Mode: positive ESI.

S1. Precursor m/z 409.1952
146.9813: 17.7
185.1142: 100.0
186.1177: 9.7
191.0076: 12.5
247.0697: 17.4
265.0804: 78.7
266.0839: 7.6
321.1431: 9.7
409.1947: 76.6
Tentatively bis[2-(2-butoxyethoxy)ethyl] hydrogen phosphate, CCCCOCCOCCOP(=O)(O)OCCOCCOCCCC (C16H35O8P, [M+Na]+). It comes off at 267 s.
Candidates for C16H35O8P [M+Na]+, with the chance of each: bis[2-(2-butoxyethoxy)ethyl] hydrogen phosphate, CCCCOCCOCCOP(=O)(O)OCCOCCOCCCC 69% | something else 31%
Annotated peaks: 409.1947 precursor | 321.1431 C12H27NaO6P+ | 265.0804 C8H19NaO6P+ | 247.0697 C8H17NaO5P+ | 191.0076 C4H9NaO5P+ | 185.1142 C8H18NaO3+ | 146.9813 C2H5NaO4P+

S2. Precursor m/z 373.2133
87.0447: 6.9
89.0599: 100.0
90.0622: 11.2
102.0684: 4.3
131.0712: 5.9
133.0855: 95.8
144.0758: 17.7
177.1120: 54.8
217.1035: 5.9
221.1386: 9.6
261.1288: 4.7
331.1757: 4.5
Likely magnesium adduct ion: MgC17H35NO4S+. It comes off at 224 s.

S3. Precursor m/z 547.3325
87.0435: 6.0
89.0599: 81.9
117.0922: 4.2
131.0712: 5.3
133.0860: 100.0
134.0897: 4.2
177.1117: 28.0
[M+H]+ of C24H50O13, probably dodecaethylene glycol, OCCOCCOCCOCCOCCOCCOCCOCCOCCOCCOCCOCCO. It comes off at 207 s.
Candidates for C24H50O13 [M+H]+, with the chance of each: dodecaethylene glycol, OCCOCCOCCOCCOCCOCCOCCOCCOCCOCCOCCOCCO 83% | something else 17%
Annotated peaks: 177.1117 C8H17O4+ | 133.0860 C6H13O3+ | 89.0599 C4H9O2+ | 87.0435 C4H7O2+

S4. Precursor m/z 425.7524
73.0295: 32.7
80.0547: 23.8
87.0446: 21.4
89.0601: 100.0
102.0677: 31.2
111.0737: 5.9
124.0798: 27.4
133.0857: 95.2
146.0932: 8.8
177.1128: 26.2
Low-mass fragments fit 133.0857 C6H13O3+, 89.0601 C4H9O2+, 87.0446 C4H7O2+. It comes off at 232 s.

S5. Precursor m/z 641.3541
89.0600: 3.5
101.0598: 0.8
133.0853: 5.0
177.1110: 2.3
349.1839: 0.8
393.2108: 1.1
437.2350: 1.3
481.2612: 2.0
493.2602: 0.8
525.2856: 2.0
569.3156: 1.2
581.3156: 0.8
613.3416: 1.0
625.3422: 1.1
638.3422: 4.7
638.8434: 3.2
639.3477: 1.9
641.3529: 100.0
Low-mass fragments fit 101.0598 C5H9O2+, 89.0600 C4H9O2+. It comes off at 248 s.

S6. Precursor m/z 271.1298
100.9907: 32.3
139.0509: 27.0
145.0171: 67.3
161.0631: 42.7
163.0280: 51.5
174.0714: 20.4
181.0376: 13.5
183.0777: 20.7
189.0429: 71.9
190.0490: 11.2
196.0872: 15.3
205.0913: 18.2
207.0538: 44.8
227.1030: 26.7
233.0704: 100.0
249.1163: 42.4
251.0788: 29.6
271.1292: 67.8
Likely calcium adduct ion: CaC9H24N2O3Na+. It comes off at 201 s.

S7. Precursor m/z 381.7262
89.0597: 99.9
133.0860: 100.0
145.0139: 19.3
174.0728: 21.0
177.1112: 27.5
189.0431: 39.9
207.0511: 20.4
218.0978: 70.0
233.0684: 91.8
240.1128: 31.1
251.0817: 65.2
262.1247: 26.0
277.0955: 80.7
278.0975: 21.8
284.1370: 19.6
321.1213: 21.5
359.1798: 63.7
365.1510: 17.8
Low-mass fragments fit 133.0860 C6H13O3+, 89.0597 C4H9O2+. It comes off at 224 s.

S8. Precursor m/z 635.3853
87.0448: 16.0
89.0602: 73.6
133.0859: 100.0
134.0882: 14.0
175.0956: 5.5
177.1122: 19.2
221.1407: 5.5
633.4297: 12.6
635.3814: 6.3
[M+H]+ of C28H58O15, probably HO-PEG14-OH, OCCOCCOCCOCCOCCOCCOCCOCCOCCOCCOCCOCCOCCOCCO. It comes off at 217 s.
Candidates for C28H58O15 [M+H]+, with the chance of each: HO-PEG14-OH, OCCOCCOCCOCCOCCOCCOCCOCCOCCOCCOCCOCCOCCOCCO 81% | something else 19%
Annotated peaks: 635.3814 precursor | 177.1122 C8H17O4+ | 175.0956 C8H15O4+ | 133.0859 C6H13O3+ | 89.0602 C4H9O2+ | 87.0448 C4H7O2+

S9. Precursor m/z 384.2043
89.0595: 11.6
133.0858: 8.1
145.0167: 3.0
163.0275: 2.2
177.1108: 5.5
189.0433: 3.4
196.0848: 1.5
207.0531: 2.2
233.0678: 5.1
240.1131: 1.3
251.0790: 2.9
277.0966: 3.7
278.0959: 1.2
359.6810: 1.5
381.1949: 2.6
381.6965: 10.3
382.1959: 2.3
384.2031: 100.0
Low-mass fragments fit 133.0858 C6H13O3+, 89.0595 C4H9O2+. It comes off at 224 s.

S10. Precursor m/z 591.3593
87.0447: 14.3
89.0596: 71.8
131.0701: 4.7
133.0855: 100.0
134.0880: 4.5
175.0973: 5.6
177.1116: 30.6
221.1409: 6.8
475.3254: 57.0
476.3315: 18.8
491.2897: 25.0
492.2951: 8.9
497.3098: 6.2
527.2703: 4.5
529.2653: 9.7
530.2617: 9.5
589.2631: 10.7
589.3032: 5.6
[M+H]+ of C26H54O14, probably HO-PEG13-OH, OCCOCCOCCOCCOCCOCCOCCOCCOCCOCCOCCOCCOCCO. Class: Organooxygen compounds. It comes off at 212 s.
Candidates for C26H54O14 [M+H]+, with the chance of each: HO-PEG13-OH, OCCOCCOCCOCCOCCOCCOCCOCCOCCOCCOCCOCCOCCO 79% | something else 21%
Annotated peaks: 475.3254 C25H47O8+ | 177.1116 C8H17O4+ | 133.0855 C6H13O3+ | 131.0701 C6H11O3+ | 89.0596 C4H9O2+ | 87.0447 C4H7O2+

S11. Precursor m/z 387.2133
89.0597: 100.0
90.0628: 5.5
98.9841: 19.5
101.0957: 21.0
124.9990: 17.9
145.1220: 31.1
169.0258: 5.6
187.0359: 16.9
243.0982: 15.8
[M+H]+ of C16H35O8P, probably bis[2-(2-butoxyethoxy)ethyl] hydrogen phosphate, CCCCOCCOCCOP(=O)(O)OCCOCCOCCCC. Class: Organic phosphoric acids and derivatives. It comes off at 267 s.
Candidates for C16H35O8P [M+H]+, with the chance of each: bis[2-(2-butoxyethoxy)ethyl] hydrogen phosphate, CCCCOCCOCCOP(=O)(O)OCCOCCOCCCC 70% | something else 30%
Annotated peaks: 243.0982 C8H20O6P+ | 187.0359 C4H12O6P+ | 169.0258 C4H10O5P+ | 145.1220 C8H17O2+ | 124.9990 C2H6O4P+ | 101.0957 C6H13O+ | 98.9841 H4O4P+ | 89.0597 C4H9O2+

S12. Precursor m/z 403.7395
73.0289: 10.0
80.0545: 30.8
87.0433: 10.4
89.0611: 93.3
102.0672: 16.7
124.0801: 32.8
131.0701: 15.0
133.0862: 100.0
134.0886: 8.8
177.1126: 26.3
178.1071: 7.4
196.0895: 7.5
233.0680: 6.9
Low-mass fragments fit 133.0862 C6H13O3+, 131.0701 C6H11O3+, 73.0289 C3H5O2+. It comes off at 229 s.

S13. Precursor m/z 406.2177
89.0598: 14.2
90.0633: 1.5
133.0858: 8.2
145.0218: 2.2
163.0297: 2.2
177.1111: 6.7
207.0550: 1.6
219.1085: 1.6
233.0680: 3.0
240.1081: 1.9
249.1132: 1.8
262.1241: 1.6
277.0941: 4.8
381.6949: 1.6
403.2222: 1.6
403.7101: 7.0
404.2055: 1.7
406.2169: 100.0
Low-mass fragments fit 133.0858 C6H13O3+, 89.0598 C4H9O2+. It comes off at 229 s.

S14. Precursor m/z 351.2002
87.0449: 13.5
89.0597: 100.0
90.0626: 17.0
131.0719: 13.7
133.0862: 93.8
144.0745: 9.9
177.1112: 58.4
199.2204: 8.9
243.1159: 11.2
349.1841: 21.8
Low-mass fragments fit 133.0862 C6H13O3+, 89.0597 C4H9O2+. It comes off at 221 s.

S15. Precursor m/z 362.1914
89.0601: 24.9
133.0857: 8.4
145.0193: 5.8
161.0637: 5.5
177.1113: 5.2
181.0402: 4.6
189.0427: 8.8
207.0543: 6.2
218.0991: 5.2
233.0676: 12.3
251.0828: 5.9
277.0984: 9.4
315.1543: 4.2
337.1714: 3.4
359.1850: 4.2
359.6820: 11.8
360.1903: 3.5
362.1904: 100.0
Low-mass fragments fit 133.0857 C6H13O3+, 89.0601 C4H9O2+. It comes off at 221 s.

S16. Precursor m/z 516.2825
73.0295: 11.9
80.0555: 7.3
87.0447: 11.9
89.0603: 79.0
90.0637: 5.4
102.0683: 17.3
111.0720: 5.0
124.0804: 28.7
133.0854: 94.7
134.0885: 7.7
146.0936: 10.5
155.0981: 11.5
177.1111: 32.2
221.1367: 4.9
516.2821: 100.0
[M+NH4]+ of C22H42O10S; a weak lead is CCCCCCCCCCCCOCCOCCOCCOC(=O)CC(C(=O)O)S(=O)(=O)O or something close to it. A better scan would help confirm this. It comes off at 244 s.
Candidates for C22H42O10S [M+NH4]+, with the chance of each: CCCCCCCCCCCCOCCOCCOCCOC(=O)CC(C(=O)O)S(=O)(=O)O 62% | something else 38%
Annotated peaks: 516.2821 precursor | 177.1111 C8H17O4+ | 133.0854 C6H13O3+ | 89.0603 C4H9O2+ | 87.0447 C4H7O2+

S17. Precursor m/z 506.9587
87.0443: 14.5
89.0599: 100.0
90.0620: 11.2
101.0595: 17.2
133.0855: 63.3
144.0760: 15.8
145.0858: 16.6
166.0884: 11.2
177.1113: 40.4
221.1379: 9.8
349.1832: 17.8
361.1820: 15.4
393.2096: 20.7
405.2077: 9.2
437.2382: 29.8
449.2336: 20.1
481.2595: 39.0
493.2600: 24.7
Low-mass fragments fit 145.0858 C7H13O3+, 144.0760 C5H10N3O2+, 133.0855 C6H13O3+, 101.0595 C5H9O2+, 89.0599 C4H9O2+, 87.0443 C4H7O2+. It comes off at 258 s.

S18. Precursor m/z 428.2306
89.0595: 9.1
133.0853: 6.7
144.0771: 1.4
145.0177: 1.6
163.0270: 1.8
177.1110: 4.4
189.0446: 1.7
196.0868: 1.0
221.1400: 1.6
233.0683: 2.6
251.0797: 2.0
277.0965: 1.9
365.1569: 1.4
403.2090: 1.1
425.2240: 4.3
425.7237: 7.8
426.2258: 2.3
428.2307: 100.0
Low-mass fragments fit 133.0853 C6H13O3+, 89.0595 C4H9O2+. It comes off at 232 s.

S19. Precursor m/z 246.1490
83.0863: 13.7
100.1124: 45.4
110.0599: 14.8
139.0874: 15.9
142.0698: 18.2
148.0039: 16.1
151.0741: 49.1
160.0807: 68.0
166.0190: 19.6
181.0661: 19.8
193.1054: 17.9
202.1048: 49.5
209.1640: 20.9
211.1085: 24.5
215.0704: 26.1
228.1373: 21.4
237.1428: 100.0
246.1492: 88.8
Tentative composition C15H20NO2+. A better scan would help confirm this. Some main peaks are unassigned, so the spectrum may be mixed. It comes off at 110 s.

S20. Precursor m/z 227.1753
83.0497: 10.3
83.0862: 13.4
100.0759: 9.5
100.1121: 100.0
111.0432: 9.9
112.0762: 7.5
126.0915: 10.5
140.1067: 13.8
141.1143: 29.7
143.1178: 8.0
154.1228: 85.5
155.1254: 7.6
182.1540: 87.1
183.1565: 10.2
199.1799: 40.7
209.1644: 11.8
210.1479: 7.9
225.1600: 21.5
Tentatively 1,8-diazacyclotetradecane-2,7-dione, O=C1CCCCC(=O)NCCCCCCN1 (C12H22N2O2, [M+H]+). It comes off at 213 s.
Candidates for C12H22N2O2 [M+H]+, with the chance of each: 1,8-diazacyclotetradecane-2,7-dione, O=C1CCCCC(=O)NCCCCCCN1 58% | something else 42%
Annotated peaks: 210.1479 C12H20NO2+ | 209.1644 C12H21N2O+ | 199.1799 C11H23N2O+ | 182.1540 C11H20NO+ | 154.1228 C9H16NO+ | 140.1067 C8H14NO+ | 126.0915 C7H12NO+ | 112.0762 C6H10NO+ | 111.0432 C6H7O2+ | 100.1121 C6H14N+ | 100.0759 C5H10NO+ | 83.0862 C6H11+ | 83.0497 C5H7O+

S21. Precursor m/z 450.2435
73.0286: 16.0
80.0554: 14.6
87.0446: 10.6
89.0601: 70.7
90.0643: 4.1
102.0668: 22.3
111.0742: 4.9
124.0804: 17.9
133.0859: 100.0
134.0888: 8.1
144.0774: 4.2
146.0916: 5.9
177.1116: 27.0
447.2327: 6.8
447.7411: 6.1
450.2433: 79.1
Low-mass fragments fit 146.0916 C5H12N3O2+, 133.0859 C6H13O3+, 89.0601 C4H9O2+, 73.0286 C3H5O2+. It comes off at 235 s.

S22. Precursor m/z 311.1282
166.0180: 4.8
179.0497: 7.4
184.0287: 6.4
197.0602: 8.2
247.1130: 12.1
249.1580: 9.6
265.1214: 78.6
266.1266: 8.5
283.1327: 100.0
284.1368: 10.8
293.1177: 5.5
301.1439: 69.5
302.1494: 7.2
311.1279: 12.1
Tentative composition C19H19O4+. It comes off at 115 s.
Annotated peaks: 311.1279 precursor | 293.1177 C19H17O3+ | 283.1327 C18H19O3+ | 265.1214 C18H17O2+ | 197.0602 C13H9O2+ | 179.0497 C13H7O+

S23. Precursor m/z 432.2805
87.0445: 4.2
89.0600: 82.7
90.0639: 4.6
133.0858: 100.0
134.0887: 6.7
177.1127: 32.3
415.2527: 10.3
[M+NH4]+ of C18H38O10, probably Nonaethylene glycol, OCCOCCOCCOCCOCCOCCOCCOCCOCCO. It comes off at 189 s.
Candidates for C18H38O10 [M+NH4]+, with the chance of each: Nonaethylene glycol, OCCOCCOCCOCCOCCOCCOCCOCCOCCO 87% | something else 13%
Annotated peaks: 415.2527 C18H39O10+ | 177.1127 C8H17O4+ | 133.0858 C6H13O3+ | 89.0600 C4H9O2+ | 87.0445 C4H7O2+

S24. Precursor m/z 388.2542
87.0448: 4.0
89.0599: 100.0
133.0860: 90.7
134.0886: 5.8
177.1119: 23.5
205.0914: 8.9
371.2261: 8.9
[M+NH4]+ of C16H34O9, probably Octaethylene glycol, OCCOCCOCCOCCOCCOCCOCCOCCO. Class: Organooxygen compounds. It comes off at 179 s.
Candidates for C16H34O9 [M+NH4]+, with the chance of each: Octaethylene glycol, OCCOCCOCCOCCOCCOCCOCCOCCO 87% | something else 13%
Annotated peaks: 371.2261 C16H35O9+ | 177.1119 C8H17O4+ | 133.0860 C6H13O3+ | 89.0599 C4H9O2+ | 87.0448 C4H7O2+

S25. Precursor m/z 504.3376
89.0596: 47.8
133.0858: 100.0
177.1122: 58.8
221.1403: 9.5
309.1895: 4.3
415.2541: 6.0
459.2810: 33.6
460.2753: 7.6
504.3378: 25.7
Tentatively CCOCCOCCOCCOCCOCCOCCOCCOCCOCCOCCO (C22H46O11, [M+NH4]+). It comes off at 195 s.
Candidates for C22H46O11 [M+NH4]+, with the chance of each: CCOCCOCCOCCOCCOCCOCCOCCOCCOCCOCCO 63% | OCCOCCOCCOCCOCCCCOCCOCCOCCOCCOCCO 3% | something else 34%
Annotated peaks: 504.3378 precursor | 460.2753 C19H42NO11+ | 459.2810 C20H43O11+ | 415.2541 C18H39O10+ | 177.1122 C8H17O4+ | 133.0858 C6H13O3+ | 89.0596 C4H9O2+

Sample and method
Source given for the study: Marine Sediment
Instrument: impact
Study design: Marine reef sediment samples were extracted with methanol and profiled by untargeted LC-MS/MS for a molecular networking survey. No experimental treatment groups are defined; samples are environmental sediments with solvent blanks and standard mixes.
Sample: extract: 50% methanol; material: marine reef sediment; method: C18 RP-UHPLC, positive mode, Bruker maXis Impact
Study: SEED Sediment Samples Dec 2018
Keywords: Marine Sediment, Reef, Soil
Repository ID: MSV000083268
